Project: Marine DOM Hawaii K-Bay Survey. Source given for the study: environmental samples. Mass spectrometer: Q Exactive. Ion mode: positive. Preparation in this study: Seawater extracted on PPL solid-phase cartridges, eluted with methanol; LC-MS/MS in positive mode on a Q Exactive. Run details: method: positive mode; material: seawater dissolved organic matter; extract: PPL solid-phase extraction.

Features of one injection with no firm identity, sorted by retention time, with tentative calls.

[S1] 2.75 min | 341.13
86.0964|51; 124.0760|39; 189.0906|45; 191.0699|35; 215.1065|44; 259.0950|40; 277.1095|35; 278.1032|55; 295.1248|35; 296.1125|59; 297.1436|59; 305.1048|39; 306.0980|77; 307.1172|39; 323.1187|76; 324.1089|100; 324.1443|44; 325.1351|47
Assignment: Likely metal adduct ion. Estimated probability 0.65.

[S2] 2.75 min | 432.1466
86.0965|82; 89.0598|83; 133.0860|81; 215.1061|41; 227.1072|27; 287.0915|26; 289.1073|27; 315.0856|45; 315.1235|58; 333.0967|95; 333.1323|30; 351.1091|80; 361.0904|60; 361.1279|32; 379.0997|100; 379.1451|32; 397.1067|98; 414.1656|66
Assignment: Fragments with one fitting formula: 133.0860 C6H13O3+, 89.0598 C4H9O2+, 86.0965 C5H12N+. Possible markers: 133.0860 (polyethylene glycol unit), 89.0598 (polyethylene glycol unit), 86.0965 (leucine or isoleucine immonium).

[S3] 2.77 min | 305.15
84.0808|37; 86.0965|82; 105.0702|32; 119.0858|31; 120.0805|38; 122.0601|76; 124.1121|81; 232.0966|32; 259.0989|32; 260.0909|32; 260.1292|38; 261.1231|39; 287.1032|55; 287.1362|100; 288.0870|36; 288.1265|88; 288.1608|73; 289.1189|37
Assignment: Fragments with one fitting formula: 124.1121 C8H14N+, 122.0601 C7H8NO+, 120.0805 C8H10N+, 119.0858 C9H11+, 105.0702 C8H9+, 86.0965 C5H12N+, 84.0808 C5H10N+. Possible markers: 120.0805 (phenylalanine immonium), 86.0965 (leucine or isoleucine immonium), 84.0808 (lysine or pipecolate immonium).

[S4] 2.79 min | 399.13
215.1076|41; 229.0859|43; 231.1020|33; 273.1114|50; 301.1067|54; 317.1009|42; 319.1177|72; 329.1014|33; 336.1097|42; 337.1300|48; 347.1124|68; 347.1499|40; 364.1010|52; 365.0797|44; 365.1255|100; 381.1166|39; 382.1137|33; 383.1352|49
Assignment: Likely metal adduct ion. Estimated probability 0.73.

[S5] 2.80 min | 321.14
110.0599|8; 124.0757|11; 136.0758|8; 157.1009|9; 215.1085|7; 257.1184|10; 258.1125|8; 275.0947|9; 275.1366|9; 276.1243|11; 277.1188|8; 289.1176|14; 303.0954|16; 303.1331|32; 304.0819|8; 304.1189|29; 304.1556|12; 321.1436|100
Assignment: Fragments with one fitting formula: 157.1009 C12H13+, 136.0758 C8H10NO+, 110.0599 C6H8NO+. Possible markers: 136.0758 (tyrosine immonium).

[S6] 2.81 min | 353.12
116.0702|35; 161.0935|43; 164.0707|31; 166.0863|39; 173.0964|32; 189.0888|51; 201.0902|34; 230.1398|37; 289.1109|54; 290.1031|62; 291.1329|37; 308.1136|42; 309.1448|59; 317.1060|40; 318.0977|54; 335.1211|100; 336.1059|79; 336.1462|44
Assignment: Fragments with one fitting formula: 116.0702 C5H10NO2+.

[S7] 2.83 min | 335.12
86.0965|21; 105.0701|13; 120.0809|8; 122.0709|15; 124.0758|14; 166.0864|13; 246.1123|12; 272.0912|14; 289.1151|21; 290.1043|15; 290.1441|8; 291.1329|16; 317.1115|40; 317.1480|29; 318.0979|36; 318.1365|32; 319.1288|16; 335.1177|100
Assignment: Fragments with one fitting formula: 124.0758 C7H10NO+, 122.0709 C6H8N3+, 120.0809 C8H10N+, 105.0701 C8H9+, 86.0965 C5H12N+. Possible markers: 120.0809 (phenylalanine immonium), 86.0965 (leucine or isoleucine immonium).

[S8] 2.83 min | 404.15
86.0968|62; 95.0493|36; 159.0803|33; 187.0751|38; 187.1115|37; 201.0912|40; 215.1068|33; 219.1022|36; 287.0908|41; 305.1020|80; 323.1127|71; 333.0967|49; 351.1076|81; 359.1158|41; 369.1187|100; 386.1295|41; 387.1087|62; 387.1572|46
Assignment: Fragments with one fitting formula: 95.0493 C6H7O+, 86.0968 C5H12N+. Possible markers: 86.0968 (leucine or isoleucine immonium).

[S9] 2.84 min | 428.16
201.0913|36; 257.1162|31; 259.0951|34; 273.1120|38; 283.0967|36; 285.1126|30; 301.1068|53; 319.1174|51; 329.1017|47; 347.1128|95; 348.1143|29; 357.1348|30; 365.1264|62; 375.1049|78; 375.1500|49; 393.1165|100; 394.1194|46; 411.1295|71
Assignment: Unassigned.

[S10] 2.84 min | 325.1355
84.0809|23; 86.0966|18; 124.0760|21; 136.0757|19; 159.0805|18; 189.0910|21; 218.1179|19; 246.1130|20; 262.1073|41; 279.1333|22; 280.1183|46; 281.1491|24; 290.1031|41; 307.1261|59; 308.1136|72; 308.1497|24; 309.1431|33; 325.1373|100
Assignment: Fragments with one fitting formula: 136.0757 C8H10NO+, 124.0760 C7H10NO+, 86.0966 C5H12N+, 84.0809 C5H10N+. Possible markers: 136.0757 (tyrosine immonium), 86.0966 (leucine or isoleucine immonium), 84.0809 (lysine or pipecolate immonium).

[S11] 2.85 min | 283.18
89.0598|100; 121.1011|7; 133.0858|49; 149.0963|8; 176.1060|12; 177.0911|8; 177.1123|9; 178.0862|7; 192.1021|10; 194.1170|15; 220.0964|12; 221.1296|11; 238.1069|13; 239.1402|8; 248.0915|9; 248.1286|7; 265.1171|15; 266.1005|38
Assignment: Fragments with one fitting formula: 149.0963 C10H13O+, 133.0858 C6H13O3+, 121.1011 C9H13+, 89.0598 C4H9O2+. Possible markers: 133.0858 (polyethylene glycol unit), 89.0598 (polyethylene glycol unit).

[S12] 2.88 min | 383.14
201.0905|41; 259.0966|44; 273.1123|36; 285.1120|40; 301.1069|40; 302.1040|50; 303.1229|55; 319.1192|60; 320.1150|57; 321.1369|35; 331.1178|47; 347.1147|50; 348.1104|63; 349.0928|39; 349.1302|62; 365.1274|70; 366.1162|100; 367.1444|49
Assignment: Likely metal adduct ion. Estimated probability 0.67.

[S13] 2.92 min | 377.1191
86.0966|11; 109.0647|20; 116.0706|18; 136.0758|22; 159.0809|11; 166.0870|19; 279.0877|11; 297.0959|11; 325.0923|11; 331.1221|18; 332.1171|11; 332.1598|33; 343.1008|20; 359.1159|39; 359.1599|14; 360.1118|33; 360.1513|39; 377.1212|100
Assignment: Fragments with one fitting formula: 166.0870 C9H12NO2+, 136.0758 C8H10NO+, 116.0706 C5H10NO2+, 109.0647 C7H9O+, 86.0966 C5H12N+. Possible markers: 136.0758 (tyrosine immonium), 86.0966 (leucine or isoleucine immonium).

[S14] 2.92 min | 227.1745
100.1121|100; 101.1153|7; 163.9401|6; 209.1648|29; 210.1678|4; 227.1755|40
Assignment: Fragments with one fitting formula: 100.1121 C6H14N+.

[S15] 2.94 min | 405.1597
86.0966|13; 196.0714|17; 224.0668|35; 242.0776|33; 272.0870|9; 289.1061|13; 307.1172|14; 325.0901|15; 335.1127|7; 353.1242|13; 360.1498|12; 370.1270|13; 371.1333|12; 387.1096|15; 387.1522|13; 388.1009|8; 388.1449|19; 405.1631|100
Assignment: Fragments with one fitting formula: 86.0966 C5H12N+. Possible markers: 86.0966 (leucine or isoleucine immonium).

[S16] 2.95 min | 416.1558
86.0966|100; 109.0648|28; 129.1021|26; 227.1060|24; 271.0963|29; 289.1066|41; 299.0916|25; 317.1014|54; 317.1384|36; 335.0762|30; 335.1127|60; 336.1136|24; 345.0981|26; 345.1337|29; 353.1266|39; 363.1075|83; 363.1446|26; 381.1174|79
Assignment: Fragments with one fitting formula: 129.1021 C6H13N2O+, 109.0648 C7H9O+, 86.0966 C5H12N+. Possible markers: 86.0966 (leucine or isoleucine immonium).

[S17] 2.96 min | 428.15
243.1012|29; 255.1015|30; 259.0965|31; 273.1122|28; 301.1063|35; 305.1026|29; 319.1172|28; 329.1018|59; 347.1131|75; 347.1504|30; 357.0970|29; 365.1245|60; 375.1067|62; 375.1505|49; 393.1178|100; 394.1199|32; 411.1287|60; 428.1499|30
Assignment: Not annotated.

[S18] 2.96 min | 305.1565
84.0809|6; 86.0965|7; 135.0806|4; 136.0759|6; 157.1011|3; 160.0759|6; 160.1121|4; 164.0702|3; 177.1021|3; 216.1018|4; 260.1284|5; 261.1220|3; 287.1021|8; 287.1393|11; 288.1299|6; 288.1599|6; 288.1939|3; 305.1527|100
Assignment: Fragments with one fitting formula: 157.1011 C12H13+, 135.0806 C9H11O+, 86.0965 C5H12N+, 84.0809 C5H10N+. Possible markers: 86.0965 (leucine or isoleucine immonium), 84.0809 (lysine or pipecolate immonium).

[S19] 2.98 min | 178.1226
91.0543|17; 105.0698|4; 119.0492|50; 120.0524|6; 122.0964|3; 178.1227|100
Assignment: Fragments with one fitting formula: 122.0964 C8H12N+, 105.0698 C8H9+, 91.0543 C7H7+. Possible markers: 91.0543 (benzyl or tropylium).

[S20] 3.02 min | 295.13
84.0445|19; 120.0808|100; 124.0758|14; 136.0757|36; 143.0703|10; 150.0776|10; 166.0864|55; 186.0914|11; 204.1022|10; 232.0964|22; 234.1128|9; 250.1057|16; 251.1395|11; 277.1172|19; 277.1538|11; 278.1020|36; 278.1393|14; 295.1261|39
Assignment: Fragments with one fitting formula: 150.0776 C6H8N5+, 143.0703 C7H11O3+, 136.0757 C8H10NO+, 124.0758 C7H10NO+, 120.0808 C8H10N+, 84.0445 C4H6NO+. Possible markers: 136.0757 (tyrosine immonium), 120.0808 (phenylalanine immonium), 84.0445 (glutamate or glutamine fragment).

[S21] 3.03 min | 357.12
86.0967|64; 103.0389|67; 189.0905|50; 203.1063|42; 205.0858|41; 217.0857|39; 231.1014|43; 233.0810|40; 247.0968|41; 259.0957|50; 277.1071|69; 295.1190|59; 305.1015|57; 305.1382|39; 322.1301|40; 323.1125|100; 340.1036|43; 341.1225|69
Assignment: Reads as calcium adduct ion (CaC13H26O7Na+). Estimated probability 0.56.

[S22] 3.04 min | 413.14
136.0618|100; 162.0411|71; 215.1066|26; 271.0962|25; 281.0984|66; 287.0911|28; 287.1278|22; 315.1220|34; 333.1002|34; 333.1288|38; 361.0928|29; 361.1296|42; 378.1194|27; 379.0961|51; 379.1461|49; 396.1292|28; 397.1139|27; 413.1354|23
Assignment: Fragments with one fitting formula: 162.0411 C6H4N5O+, 136.0618 C5H6N5+. Possible markers: 136.0618 (protonated adenine).

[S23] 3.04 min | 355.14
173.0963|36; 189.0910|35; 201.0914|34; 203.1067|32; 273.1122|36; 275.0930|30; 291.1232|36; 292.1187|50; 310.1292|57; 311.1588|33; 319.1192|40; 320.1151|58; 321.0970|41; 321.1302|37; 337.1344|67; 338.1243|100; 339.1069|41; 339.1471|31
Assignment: Likely metal adduct ion. Estimated probability 0.67.

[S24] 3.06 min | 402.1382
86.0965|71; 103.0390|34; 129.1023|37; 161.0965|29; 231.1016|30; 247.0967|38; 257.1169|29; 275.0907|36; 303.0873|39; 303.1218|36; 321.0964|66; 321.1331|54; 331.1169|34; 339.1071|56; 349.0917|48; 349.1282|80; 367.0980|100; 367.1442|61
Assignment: Fragments with one fitting formula: 129.1023 C6H13N2O+, 103.0390 C4H7O3+, 86.0965 C5H12N+. Possible markers: 86.0965 (leucine or isoleucine immonium).

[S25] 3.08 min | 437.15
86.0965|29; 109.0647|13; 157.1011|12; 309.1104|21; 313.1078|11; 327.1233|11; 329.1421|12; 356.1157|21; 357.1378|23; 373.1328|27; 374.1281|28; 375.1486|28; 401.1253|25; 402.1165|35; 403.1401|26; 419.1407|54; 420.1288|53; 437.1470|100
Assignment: Fragments with one fitting formula: 157.1011 C12H13+, 109.0647 C7H9O+, 86.0965 C5H12N+. Possible markers: 86.0965 (leucine or isoleucine immonium).
